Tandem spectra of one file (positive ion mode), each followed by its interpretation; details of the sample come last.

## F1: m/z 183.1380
peakList = [(147.1159, 276, "C11H15+"), (132.9953, 66), (119.0863, 145, "C9H11+"), (105.0713, 78, "C8H9+"), (99.0792, 132, "C6H11O+"), (98.9839, 188), (97.9694, 319), (95.0861, 471, "C7H11+"), (93.0680, 292), (91.0543, 342, "C7H7+"), (85.0647, 114, "C5H9O+"), (83.0506, 104, "C5H7O+"), (81.0707, 999, "C6H9+"), (80.9731, 77), (79.0549, 603, "C6H7+"), (77.0400, 283, "C6H5+"), (72.9371, 105), (71.0515, 168), (69.0686, 142, "C5H9+"), (67.0558, 708, "C5H7+"), (55.0561, 148), (41.0425, 225)]
Annotation?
C11H19O2+; most likely C11H18O2 as [M+H]+. No structure assigned. RT 245 s.

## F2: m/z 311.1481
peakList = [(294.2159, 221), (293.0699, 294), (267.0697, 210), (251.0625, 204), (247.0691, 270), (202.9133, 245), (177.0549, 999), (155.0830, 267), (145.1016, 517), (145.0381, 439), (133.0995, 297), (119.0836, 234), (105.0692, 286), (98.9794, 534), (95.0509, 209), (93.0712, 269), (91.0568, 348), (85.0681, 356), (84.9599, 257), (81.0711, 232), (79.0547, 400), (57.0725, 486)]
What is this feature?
Ion formula probably C16H23O6+. Much of the strong signal is not assigned to this ion. RT 246 s.

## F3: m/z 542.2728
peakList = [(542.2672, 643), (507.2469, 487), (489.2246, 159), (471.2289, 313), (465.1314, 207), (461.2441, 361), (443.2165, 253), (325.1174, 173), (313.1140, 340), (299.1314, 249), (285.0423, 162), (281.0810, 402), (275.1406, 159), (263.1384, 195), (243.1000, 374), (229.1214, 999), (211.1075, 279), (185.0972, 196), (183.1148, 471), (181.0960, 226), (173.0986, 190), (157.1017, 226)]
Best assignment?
By mass alone: 157.1017 C12H13+. RT 247 s.

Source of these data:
Acquired on: TripleTOF 5600
Run type: pooled QC
Method: positive mode, TripleTOF 5600
Data set: Nitrogen deposition soil samples
Keywords: untargeted soil metabolomics
